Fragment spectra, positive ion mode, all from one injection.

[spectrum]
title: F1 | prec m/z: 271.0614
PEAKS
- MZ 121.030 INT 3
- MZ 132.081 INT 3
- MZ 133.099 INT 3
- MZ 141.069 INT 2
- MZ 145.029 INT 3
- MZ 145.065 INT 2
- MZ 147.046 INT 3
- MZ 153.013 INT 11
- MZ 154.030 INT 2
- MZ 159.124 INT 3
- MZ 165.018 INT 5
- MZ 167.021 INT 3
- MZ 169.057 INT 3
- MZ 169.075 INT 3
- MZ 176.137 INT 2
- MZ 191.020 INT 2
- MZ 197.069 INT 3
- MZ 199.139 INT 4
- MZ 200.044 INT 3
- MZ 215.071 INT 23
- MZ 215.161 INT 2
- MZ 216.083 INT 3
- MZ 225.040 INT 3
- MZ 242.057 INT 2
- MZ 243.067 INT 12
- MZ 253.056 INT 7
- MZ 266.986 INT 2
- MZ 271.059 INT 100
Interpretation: Precursor loses CO to 243.067. By mass alone: 141.069 C11H9+. Retention time: 4.2 min.

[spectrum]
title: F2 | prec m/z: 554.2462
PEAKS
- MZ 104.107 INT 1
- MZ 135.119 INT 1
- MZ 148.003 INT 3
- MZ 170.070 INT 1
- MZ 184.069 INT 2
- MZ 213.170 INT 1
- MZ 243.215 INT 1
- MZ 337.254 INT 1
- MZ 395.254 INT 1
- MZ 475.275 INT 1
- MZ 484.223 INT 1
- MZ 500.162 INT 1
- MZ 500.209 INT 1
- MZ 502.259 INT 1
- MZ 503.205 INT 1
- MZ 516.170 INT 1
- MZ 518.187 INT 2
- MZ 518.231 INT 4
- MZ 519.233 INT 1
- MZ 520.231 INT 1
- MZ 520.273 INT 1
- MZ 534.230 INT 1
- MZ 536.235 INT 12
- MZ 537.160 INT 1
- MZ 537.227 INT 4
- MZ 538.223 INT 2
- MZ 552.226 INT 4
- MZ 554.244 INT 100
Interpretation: Ion formula probably C29H36N3O8+. A better scan would help confirm this. Retention time: 4.3 min.

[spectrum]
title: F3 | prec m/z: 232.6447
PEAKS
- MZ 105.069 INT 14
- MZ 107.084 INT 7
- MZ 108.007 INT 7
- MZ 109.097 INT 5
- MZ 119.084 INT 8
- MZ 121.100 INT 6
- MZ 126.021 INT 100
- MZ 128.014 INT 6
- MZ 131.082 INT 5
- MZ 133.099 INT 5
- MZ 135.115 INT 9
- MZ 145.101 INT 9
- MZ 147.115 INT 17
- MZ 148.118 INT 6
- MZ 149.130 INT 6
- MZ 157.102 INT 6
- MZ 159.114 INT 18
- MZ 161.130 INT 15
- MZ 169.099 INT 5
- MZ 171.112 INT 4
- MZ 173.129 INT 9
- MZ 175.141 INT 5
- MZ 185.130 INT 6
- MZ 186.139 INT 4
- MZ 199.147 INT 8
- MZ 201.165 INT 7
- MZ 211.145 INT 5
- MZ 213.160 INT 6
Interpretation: No annotation. Retention time: 4.5 min.

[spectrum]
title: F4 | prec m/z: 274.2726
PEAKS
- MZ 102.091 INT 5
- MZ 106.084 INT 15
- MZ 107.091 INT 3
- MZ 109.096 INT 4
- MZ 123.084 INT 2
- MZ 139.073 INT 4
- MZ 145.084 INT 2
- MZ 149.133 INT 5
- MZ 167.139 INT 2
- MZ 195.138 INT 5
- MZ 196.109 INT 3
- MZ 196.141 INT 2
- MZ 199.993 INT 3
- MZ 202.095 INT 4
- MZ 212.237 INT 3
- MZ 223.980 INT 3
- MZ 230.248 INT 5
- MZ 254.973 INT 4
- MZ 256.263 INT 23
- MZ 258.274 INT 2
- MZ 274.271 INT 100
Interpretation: The ion is C16H36NO2+. Retention time: 4.8 min.

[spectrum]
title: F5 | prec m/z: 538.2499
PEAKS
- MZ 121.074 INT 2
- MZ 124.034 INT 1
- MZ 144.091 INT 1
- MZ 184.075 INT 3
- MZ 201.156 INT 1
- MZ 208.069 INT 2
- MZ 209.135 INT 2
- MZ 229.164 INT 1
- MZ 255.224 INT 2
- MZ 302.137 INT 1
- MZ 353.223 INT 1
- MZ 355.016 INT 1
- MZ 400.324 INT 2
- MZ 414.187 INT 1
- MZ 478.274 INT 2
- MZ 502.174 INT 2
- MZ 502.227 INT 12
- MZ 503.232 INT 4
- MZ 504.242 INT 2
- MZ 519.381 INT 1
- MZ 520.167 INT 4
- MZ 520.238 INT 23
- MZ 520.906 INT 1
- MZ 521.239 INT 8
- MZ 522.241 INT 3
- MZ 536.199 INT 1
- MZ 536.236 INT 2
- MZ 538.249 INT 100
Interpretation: Precursor loses H2O to 520.238, 2 H2O to 502.227. Retention time: 4.8 min.

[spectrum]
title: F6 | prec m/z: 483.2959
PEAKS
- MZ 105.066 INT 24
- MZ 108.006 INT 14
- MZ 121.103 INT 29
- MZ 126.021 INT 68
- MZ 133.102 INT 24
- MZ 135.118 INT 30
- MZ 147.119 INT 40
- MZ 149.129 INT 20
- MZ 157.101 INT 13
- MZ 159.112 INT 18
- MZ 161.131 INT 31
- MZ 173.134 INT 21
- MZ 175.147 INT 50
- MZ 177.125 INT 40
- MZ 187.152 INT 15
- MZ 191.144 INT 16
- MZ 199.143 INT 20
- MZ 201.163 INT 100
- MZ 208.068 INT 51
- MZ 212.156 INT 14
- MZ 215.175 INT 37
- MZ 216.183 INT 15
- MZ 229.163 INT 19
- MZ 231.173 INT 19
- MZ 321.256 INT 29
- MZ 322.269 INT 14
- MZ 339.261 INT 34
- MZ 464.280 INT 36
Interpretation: By mass alone: 161.131 C12H17+, 157.101 C12H13+. Retention time: 4.9 min.

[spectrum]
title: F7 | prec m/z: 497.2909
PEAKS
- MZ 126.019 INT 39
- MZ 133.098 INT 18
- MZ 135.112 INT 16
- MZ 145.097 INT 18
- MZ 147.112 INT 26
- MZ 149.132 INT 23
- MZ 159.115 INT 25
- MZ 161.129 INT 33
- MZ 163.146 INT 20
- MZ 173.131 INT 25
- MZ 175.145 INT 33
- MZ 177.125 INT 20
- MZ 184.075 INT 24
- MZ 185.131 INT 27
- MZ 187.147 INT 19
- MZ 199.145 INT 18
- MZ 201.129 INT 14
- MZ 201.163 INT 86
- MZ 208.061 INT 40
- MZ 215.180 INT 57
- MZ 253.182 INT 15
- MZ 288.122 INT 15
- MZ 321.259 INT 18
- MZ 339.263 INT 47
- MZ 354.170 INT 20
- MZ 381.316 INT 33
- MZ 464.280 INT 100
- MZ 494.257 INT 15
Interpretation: The ion is C27H45O6S+. A better scan would help confirm this. Much of the strong signal is not assigned to this ion. Retention time: 5.0 min.

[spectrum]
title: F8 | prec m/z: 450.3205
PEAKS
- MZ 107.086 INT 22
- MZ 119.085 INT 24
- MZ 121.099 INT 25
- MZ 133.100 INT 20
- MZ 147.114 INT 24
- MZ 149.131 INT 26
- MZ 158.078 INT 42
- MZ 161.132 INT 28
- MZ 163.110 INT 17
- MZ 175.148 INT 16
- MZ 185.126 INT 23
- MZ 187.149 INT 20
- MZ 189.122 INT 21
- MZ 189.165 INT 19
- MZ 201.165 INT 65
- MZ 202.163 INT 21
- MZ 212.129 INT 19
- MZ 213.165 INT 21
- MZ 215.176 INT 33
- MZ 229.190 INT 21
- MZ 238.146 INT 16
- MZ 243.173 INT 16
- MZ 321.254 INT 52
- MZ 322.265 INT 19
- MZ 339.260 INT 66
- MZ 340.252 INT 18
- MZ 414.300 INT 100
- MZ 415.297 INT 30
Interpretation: The ion is C26H44NO5+. A better scan would help confirm this. Retention time: 5.0 min.

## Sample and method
Source given for the study: animalia
Mass spectrometer: maXis
Preparation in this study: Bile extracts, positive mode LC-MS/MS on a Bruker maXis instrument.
Material: bile
Method: positive mode LC-MS/MS, maXis
Data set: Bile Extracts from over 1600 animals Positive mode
Tags: Bile Acids, Animals, Bile Salts
